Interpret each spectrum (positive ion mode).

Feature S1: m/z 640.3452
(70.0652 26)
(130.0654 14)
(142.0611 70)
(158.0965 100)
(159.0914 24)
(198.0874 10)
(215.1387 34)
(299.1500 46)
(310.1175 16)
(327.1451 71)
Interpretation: Small ions: 159.0914 C10H11N2+, 158.0965 C11H12N+, 142.0611 C5H8N3O2+, 130.0654 C9H8N+, 70.0652 C4H8N+. Possible markers: 159.0914 (tryptophan immonium), 70.0652 (proline immonium). It comes off at 3.9 min.

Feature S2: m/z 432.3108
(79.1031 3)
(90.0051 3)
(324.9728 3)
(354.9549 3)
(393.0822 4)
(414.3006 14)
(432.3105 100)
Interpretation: The ion is C26H42NO4+. It comes off at 4.3 min.

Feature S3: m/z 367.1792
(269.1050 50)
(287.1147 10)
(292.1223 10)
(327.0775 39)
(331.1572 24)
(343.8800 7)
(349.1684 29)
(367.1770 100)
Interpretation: Neutral losses: H2O to 349.1684, 2 H2O to 331.1572. It comes off at 4.7 min.

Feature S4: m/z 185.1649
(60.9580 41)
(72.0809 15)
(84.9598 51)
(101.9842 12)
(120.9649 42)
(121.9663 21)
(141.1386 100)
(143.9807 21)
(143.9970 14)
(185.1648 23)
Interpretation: Ion formula probably C10H21N2O+. The call may need more than this one scan. Some main peaks are unassigned, so the spectrum may be mixed. It comes off at 6.1 min.

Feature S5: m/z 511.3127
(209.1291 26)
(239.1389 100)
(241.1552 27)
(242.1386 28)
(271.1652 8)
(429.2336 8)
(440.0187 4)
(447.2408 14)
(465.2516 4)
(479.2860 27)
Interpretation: Neutral losses: CH4O to 479.2860. Tentative formulas, best first: C25H43N4O7+, score 0.18. It comes off at 6.5 min.

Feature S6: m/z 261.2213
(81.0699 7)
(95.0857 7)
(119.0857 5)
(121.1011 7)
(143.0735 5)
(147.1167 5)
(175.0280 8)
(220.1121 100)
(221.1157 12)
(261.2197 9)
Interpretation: The ion is C18H29O+. Some main peaks are unassigned, so the spectrum may be mixed. It comes off at 6.8 min.

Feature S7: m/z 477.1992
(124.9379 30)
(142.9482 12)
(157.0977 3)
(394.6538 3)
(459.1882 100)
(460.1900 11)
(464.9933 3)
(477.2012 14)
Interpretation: Neutral losses: H2O to 459.1882. It comes off at 7.3 min.

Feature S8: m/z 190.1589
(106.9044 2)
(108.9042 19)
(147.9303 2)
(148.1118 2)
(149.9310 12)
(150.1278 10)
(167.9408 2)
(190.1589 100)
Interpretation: Neutral losses: C3H6 to 148.1118. Small ions: 150.1278 C10H16N+, 148.1118 C10H14N+. It comes off at 11.8 min.

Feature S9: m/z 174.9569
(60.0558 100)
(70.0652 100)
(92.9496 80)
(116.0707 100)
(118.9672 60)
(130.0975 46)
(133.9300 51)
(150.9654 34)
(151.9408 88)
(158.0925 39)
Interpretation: No annotation. It comes off at 12.1 min.

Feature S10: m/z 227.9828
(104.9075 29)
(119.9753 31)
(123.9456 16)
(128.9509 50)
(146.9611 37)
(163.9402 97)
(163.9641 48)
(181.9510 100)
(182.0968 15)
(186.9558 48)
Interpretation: Reads as inorganic or metal-containing ion. Confidence 0.80. It comes off at 12.2 min.

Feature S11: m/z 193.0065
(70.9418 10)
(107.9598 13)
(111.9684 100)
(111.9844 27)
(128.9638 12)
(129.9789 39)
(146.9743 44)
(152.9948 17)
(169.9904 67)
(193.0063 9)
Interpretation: Reads as inorganic or metal-containing ion. Confidence 0.80. It comes off at 13.0 min.

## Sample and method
Source given for the study: Mammalia
Acquired on: Q Exactive
Material: in vitro digested food
Method: LC-MS/MS, Q Exactive, DDA
Extract: 50% methanol
Project: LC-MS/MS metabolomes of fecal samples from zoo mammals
Keywords: Feces
Accession: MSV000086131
